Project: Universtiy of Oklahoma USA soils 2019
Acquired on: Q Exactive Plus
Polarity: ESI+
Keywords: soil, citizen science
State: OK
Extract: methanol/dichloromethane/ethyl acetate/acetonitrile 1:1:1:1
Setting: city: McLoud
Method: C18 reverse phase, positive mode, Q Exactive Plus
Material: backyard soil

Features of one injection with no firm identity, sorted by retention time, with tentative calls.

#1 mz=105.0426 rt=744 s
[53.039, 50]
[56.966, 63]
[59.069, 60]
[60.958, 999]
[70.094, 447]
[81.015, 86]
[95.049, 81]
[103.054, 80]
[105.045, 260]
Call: Small ions: 53.039 C4H5+. Formula: undetermined. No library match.

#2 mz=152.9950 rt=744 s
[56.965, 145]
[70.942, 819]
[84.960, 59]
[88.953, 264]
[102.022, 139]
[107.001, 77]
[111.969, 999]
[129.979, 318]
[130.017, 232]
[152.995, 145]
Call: Reads as inorganic or metal-containing ion.

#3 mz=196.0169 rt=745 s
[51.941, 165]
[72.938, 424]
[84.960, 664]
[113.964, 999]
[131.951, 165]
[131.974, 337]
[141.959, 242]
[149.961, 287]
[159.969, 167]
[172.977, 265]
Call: Reads as inorganic or metal-containing ion.

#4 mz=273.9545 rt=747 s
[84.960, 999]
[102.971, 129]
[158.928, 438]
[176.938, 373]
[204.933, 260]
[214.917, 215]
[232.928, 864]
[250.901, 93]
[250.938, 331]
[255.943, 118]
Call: Reads as inorganic or metal-containing ion.

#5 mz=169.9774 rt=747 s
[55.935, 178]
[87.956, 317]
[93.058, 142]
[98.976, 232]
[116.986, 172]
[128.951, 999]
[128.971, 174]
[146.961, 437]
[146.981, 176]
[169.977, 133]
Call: Reads as inorganic or metal-containing ion.

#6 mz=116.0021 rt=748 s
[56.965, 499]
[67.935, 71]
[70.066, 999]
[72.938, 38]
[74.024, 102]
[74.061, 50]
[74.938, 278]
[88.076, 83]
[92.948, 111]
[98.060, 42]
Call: Formula: undetermined. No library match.

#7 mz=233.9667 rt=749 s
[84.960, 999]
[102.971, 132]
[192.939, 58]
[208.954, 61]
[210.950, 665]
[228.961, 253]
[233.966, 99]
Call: Reads as inorganic or metal-containing ion.

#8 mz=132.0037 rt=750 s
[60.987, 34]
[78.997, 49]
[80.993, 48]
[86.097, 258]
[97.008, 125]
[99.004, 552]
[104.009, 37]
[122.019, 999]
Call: Probably not a sample metabolite as such: magnesium adduct ion, MgC4H5O2Na+.
